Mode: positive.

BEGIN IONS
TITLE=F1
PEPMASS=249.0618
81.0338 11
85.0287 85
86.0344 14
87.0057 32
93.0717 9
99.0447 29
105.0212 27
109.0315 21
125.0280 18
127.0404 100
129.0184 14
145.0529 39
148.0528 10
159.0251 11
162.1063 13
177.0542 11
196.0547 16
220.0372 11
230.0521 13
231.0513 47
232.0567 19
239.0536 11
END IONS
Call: Tentative composition C9H13O8+. This scan alone may not settle the call. Retention time: 2.1 min.

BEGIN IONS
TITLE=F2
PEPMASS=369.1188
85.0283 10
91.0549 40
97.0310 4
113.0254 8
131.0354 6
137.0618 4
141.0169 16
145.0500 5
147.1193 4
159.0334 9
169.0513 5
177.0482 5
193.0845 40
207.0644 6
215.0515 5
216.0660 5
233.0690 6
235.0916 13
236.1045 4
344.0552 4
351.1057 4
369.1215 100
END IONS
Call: Losses from the precursor: C6H10O5 to 207.0644, C6H8O6 to 193.0845. By mass alone: 91.0549 C7H7+, 85.0283 C4H5O2+. Commonly read as 91.0549 (benzyl or tropylium), though other structures fit. Retention time: 2.1 min.

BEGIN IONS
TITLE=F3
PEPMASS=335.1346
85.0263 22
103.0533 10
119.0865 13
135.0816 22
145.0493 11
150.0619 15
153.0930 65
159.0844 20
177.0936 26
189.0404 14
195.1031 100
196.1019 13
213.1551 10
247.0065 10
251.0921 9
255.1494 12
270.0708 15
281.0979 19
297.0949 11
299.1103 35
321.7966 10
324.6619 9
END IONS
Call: By mass alone: 119.0865 C9H11+. Retention time: 2.1 min.

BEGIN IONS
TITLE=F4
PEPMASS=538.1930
85.0272 8 C4H5O2+
106.0660 7 C7H8N+
123.0717 8
133.1037 7
134.0611 10 C8H8NO+
150.0930 17
152.0703 29 C8H10NO2+
170.0819 35 C8H12NO3+
175.0391 37 C10H7O3+
207.0652 71 C11H11O4+
259.0937 9
281.0782 17 C17H13O4+
322.1048 7
351.1116 10
498.4854 13
507.5056 15
520.1886 14
521.1929 7
535.1683 9
535.2506 7
536.1794 8
538.1899 100 precursor
END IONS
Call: Likely formula C25H31NO12 ([M+H]+, ion C25H32NO12+). This scan alone may not settle the call. Retention time: 2.2 min.
Chance of each structure for C25H31NO12 [M+H]+: COc1cc(C=CC(=O)OCC2OC(OCc3cnc(C)c(O)c3CO)C(O)C(O)C2O)cc(OC)c1O (in silico), p=16%; other, p=84%

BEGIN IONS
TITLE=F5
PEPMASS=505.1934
147.0433 6 C9H7O2+
175.0387 22 C10H7O3+
207.0667 100 C11H11O4+
208.0712 8
260.1313 5
351.1068 5
369.1192 12 C17H21O9+ (loss of C5H12O4)
503.2116 48
END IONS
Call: Tentatively COc1cc(C=CC(=O)OCC2OC(OCC(O)C(C)(O)CO)C(O)C(O)C2O)cc(OC)c1O or a related isomer (C22H32O13, [M+H]+). Retention time: 2.2 min.
Chance of each structure for C22H32O13 [M+H]+: COc1cc(C=CC(=O)OCC2OC(OCC(O)C(C)(O)CO)C(O)C(O)C2O)cc(OC)c1O, p=25%; COc1cc(C=CC(=O)OCC2OC(OCC(C)(O)C(O)CO)C(O)C(O)C2O)cc(OC)c1O, p=10%; other, p=65%

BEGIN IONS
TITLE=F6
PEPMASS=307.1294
145.0491 3 C6H9O4+ (loss of C9H10N2O)
174.0815 2
178.0861 5 C10H12NO2+ (loss of C5H7NO3)
179.0884 1
189.0457 2
190.0528 1
201.1088 2
202.0132 1
202.0884 2
205.0958 3 C11H13N2O2+ (loss of C4H6O3)
207.0670 1
219.1136 2 C12H15N2O2+ (loss of C3H4O3)
229.1002 3
233.1346 1
247.1116 6
265.1188 2 C13H17N2O4+ (loss of C2H2O)
266.1186 1
272.0858 2
283.1833 1
289.1198 11 C15H17N2O4+ (loss of H2O)
305.2297 2
307.1296 100 precursor
END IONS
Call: Tentative composition C15H19N2O5+. This scan alone may not settle the call. Retention time: 2.2 min.

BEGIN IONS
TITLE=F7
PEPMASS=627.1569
145.0532 4
303.0512 100 C15H11O7+
304.0548 19
465.1006 11 C21H21O12+ (loss of C6H10O5)
466.1042 5
END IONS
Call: [M+H]+ of C27H30O17; probably Quercetin 3-O-sophoroside, O=c1c(OC2OC(CO)C(O)C(O)C2OC2OC(CO)C(O)C(O)C2O)c(-c2ccc(O)c(O)c2)oc2cc(O)cc(O)c12 or a near isomer. Likely class: Flavonoids. Retention time: 2.2 min.
Chance of each structure for C27H30O17 [M+H]+: q-Gal-glu, O=c1c(OC2OC(CO)C(O)C(O)C2O)c(-c2ccc(O)c(O)c2)oc2cc(OC3OC(CO)C(O)C(O)C3O)cc(O)c12, p=24%; Quercetin 3-gentiobioside, O=c1c(OC2OC(COC3OC(CO)C(O)C(O)C3O)C(O)C(O)C2O)c(-c2ccc(O)c(O)c2)oc2cc(O)cc(O)c12, p=7%; Quercetin 3-O-sophoroside, O=c1c(OC2OC(CO)C(O)C(O)C2OC2OC(CO)C(O)C(O)C2O)c(-c2ccc(O)c(O)c2)oc2cc(O)cc(O)c12, p=7%; Quercetin-3,4'-O-di-beta-glucoside, O=c1c(OC2OC(CO)C(O)C(O)C2O)c(-c2ccc(OC3OC(CO)C(O)C(O)C3O)c(O)c2)oc2cc(O)cc(O)c12, p=4%; Quercetin 3-beta-laminaribioside, O=c1c(OC2OC(CO)C(O)C(OC3OC(CO)C(O)C(O)C3O)C2O)c(-c2ccc(O)c(O)c2)oc2cc(O)cc(O)c12, p=4%; other, p=54%

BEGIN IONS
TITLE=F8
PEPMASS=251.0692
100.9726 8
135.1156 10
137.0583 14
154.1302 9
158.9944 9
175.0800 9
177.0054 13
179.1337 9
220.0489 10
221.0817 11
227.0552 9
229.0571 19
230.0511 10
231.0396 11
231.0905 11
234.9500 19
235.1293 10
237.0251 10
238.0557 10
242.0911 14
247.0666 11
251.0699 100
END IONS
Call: Tentative composition C14H12NaO3+. This ion alone may not settle the call. Retention time: 2.2 min.

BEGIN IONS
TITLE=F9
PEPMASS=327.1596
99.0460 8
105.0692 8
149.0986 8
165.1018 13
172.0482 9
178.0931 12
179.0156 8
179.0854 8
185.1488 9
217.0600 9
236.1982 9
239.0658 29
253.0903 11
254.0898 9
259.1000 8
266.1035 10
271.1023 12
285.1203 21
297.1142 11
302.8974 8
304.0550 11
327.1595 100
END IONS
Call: Tentative composition C20H23O4+. Much of the strong signal is not assigned to this ion. Retention time: 2.2 min.

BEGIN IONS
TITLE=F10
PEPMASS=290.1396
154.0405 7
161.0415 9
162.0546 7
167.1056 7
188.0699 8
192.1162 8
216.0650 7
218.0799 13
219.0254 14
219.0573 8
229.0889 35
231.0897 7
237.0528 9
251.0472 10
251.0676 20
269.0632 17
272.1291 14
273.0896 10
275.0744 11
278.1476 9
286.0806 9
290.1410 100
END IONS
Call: The ion is C16H20NO4+. This scan alone may not settle the call. Retention time: 2.2 min.

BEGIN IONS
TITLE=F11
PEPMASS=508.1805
85.0318 4
149.0596 4 C9H9O2+
174.0504 3
177.0537 6 C10H9O3+
188.0711 19 C11H10NO2+
207.0660 24 C11H11O4+
210.0945 9
211.0927 6
212.0747 4 C6H14NO7+
242.1187 83 C15H16NO2+
243.1255 12
251.0705 6 C16H11O3+
260.1290 51 C15H18NO3+
281.0787 34 C17H13O4+
307.0997 4 C12H19O9+
316.0520 6
346.0930 15 C17H16NO7+ (loss of C7H14O4)
347.0981 6
356.1564 3
508.1810 100 precursor
END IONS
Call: Tentative composition C24H30NO11+. Retention time: 2.2 min.

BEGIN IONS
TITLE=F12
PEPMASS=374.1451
85.0273 20 C4H5O2+
91.0546 100 C7H7+
99.0440 12 C5H7O2+
105.0191 31 C3H5O4+
109.0285 14 C6H5O2+
127.0416 23
145.0505 52 C6H9O4+
159.0304 14
199.0790 12
222.8145 12
231.0540 32
243.0976 12
244.9974 12
249.0607 30 C9H13O8+ (loss of C7H11NO)
266.1144 13
327.0753 24
327.1628 21
328.1586 12
335.0695 11
338.9929 14
339.1087 17 C16H19O8+ (loss of H2O + NH3)
374.1445 39 precursor
END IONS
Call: The ion is C16H24NO9+. This scan alone may not settle the call. Retention time: 2.3 min.

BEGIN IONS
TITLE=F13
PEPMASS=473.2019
85.0272 21 C4H5O2+
87.0071 5 C3H3O3+
105.0210 6
109.0624 4
123.1165 41 C9H15+
127.0394 10 C6H7O3+
145.0493 8 C6H9O4+
147.1173 13 C11H15+
149.0978 5
167.1061 7 C10H15O2+
177.0479 4
189.1292 37
190.1325 5
207.1405 70
208.1409 11
225.1499 100 C13H21O3+
226.1521 13
229.0858 6 C14H13O3+
231.0524 11
471.1796 5
473.2000 14 precursor
END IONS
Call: The ion is C22H33O11+. This scan alone may not settle the call. Retention time: 2.3 min.

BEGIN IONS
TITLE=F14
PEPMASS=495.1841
121.1019 7 C9H13+
131.0840 3
145.0498 2 C6H9O4+
147.1188 8
149.0970 2 C10H13O+
177.0102 2
189.1258 4
191.0263 3
207.1391 10 C13H19O2+
208.1499 2
229.1219 12 C15H17O2+
245.0666 5 C10H13O7+
247.1303 3
287.0368 4
289.0536 44
290.0612 4
293.1420 2
305.1109 3
311.1493 6 C16H23O6+ (loss of C6H9NaO5)
409.1888 2
451.1999 3
495.1846 100 precursor
END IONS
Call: Tentative composition C22H32NaO11+. This ion alone may not settle the call. Retention time: 2.3 min.

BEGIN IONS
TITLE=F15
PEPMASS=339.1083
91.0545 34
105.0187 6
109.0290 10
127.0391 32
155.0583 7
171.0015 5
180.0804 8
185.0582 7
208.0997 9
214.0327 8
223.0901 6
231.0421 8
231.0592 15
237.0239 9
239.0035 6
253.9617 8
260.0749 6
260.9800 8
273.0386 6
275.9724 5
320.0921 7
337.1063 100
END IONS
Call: The ion is C16H19O8+. This scan alone may not settle the call. Much of the strong signal is not assigned to this ion. Retention time: 2.3 min.

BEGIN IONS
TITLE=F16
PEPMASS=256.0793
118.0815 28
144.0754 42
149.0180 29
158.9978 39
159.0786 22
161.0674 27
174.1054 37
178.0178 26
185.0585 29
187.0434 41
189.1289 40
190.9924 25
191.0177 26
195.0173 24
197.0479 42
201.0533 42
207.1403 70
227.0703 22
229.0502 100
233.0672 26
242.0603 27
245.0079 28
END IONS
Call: By mass alone: 144.0754 C5H10N3O2+. Retention time: 2.3 min.

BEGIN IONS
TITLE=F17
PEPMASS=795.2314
85.0278 3 C4H5O2+
129.0554 2 C6H9O3+
177.0554 3 C10H9O3+
303.0881 23 C16H15O6+
304.0921 9
331.0980 4
335.1188 2 C10H23O12+
395.0694 3
465.1369 2
467.1388 2
483.1166 4
487.1216 28
488.1273 5
521.1002 4 C16H25O19+
612.2083 3
633.1791 7 C28H34NaO15+ (loss of C6H10O5)
634.1792 5
667.1577 3
792.2276 7
792.7200 4
793.2246 6
795.2312 100 precursor
END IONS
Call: Tentative composition C34H44NaO20+. Retention time: 2.3 min.

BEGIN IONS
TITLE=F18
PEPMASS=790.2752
129.0550 14 C6H9O3+
136.0778 11
147.0674 9
195.0324 10
245.0426 9 C13H9O5+
303.0302 8
303.0850 100 C16H15O6+
317.0682 19
343.0806 16 C18H15O7+
369.1097 8 C24H17O4+
395.0682 9
449.1490 16 C15H29O15+
465.1436 17 C15H29O16+
467.0983 9 C17H23O15+
479.1373 13 C19H27O14+
485.1000 10 C13H25O19+
487.1121 12 C13H27O19+
611.1964 37 C28H35O15+ (loss of C6H13NO5)
612.1978 9
633.1827 9 C23H37O20+ (loss of C11H11N)
641.1942 8 C25H37O19+ (loss of C9H11NO)
771.2394 18
END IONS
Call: [M+NH4]+ of C34H44O20; probably alpha-Glucosyl Hesperidin, COc1ccc(C2CC(=O)c3c(O)cc(OC4OC(COC5OC(C)C(O)C(O)C5O)C(OC5OC(CO)C(O)C(O)C5O)C(O)C4O)cc3O2)cc1O or a near isomer. Likely class: Flavonoids. Retention time: 2.3 min.
Chance of each structure for C34H44O20 [M+NH4]+: alpha-Glucosyl Hesperidin, COc1ccc(C2CC(=O)c3c(O)cc(OC4OC(COC5OC(C)C(O)C(O)C5O)C(OC5OC(CO)C(O)C(O)C5O)C(O)C4O)cc3O2)cc1O, p=32%; COc1cc(C2CC(=O)c3c(O)cc(OC4OC(CO)C(O)C(O)C4O)cc3O2)ccc1OC1OC(COC2OC(C)C(O)C(O)C2O)C(O)C(O)C1O, p=8%; COc1ccc(C2CC(=O)c3c(O)cc(OC4OC(COC5OC(C)C(O)C(O)C5O)C(O)C(O)C4OC4OC(CO)C(O)C(O)C4O)cc3O2)cc1O, p=6%; COc1cc(C2CC(=O)c3c(O)cc(OC4OC(COC5OC(C)C(O)C(O)C5O)C(O)C(O)C4OC4OC(CO)C(O)C(O)C4O)cc3O2)ccc1O (in silico), p=3%; other, p=51%

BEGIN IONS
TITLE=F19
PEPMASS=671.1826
332.0540 12
347.0774 100 C17H15O8+
348.0817 16
509.1305 12 C23H25O13+ (loss of C6H10O5)
END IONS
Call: Likely formula C29H34O18 ([M+H]+, ion C29H35O18+). Likely class: Flavonoids. Retention time: 2.4 min.
Chance of each structure for C29H34O18 [M+H]+: COc1cc(-c2oc3cc(O)c(OC)c(O)c3c(=O)c2OC2OC(COC3OC(CO)C(O)C(O)C3O)C(O)C(O)C2O)ccc1O, p=8%; Limocitrin 3-O-sophoroside, COc1cc(-c2oc3c(OC)c(O)cc(O)c3c(=O)c2OC2OC(CO)C(O)C(O)C2OC2OC(CO)C(O)C(O)C2O)ccc1O, p=3%; COc1cc(-c2oc3c(OC)c(O)cc(O)c3c(=O)c2OC2OC(COC3OC(CO)C(O)C(O)C3O)C(O)C(O)C2O)ccc1O (in silico), p=3%; other, p=86%

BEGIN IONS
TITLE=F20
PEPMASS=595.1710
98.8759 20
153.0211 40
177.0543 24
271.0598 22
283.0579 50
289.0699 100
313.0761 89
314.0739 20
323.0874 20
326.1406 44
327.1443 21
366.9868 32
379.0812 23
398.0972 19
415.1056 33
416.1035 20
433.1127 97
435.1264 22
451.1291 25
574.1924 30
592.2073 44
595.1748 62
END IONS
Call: Losses from the precursor: C6H12O6 to 415.1056. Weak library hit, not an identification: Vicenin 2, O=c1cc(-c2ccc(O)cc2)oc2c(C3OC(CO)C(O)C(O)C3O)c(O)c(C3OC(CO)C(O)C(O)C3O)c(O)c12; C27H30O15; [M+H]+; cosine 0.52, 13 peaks. Retention time: 2.4 min.

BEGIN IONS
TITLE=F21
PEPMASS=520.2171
109.0286 18 C6H5O2+
119.0709 26 C5H11O3+
121.0666 24
147.0487 18
152.1073 34 C9H14NO+
175.0398 95 C10H7O3+
207.0677 100
208.0758 13 C14H10NO+
229.0758 16
245.0763 16
245.1041 24
259.0967 14 C15H15O4+
323.1234 16
341.1406 18
434.1448 16 C21H24NO9+ (loss of C5H10O)
507.4911 16
507.9998 13
517.2198 24
518.1167 13
518.1848 13
518.2361 18
520.2200 88 precursor
END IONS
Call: Likely formula C26H33NO10 ([M+H]+, ion C26H34NO10+). This scan alone may not settle the call. Retention time: 2.4 min.
Chance of each structure for C26H33NO10 [M+H]+: CNCCc1ccc(OC2OC(COC(=O)C=Cc3cc(OC)c(O)c(OC)c3)C(O)C(O)C2O)cc1 (in silico), p=19%; other, p=81%

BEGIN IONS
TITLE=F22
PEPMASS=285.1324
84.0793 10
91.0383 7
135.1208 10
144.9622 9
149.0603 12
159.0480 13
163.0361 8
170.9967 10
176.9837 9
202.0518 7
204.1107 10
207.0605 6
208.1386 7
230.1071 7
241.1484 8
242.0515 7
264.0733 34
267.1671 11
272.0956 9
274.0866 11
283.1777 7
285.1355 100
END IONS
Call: By mass alone: 91.0383 C3H7O3+, 84.0793 C5H10N+. Commonly read as 84.0793 (lysine or pipecolate immonium), though other structures fit. Retention time: 2.4 min.

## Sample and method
Source: Citrus sinensis
Instrument: maXis 4G
Preparation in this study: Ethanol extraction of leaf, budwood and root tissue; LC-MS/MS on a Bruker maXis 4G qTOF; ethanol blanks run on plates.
Run details: strain: Hamlin scion; disease rating: 1.5; extract: ethanol; setting: orchard grove; health: Survivor; material: Leaf; genotype: rootstock Swingle
Data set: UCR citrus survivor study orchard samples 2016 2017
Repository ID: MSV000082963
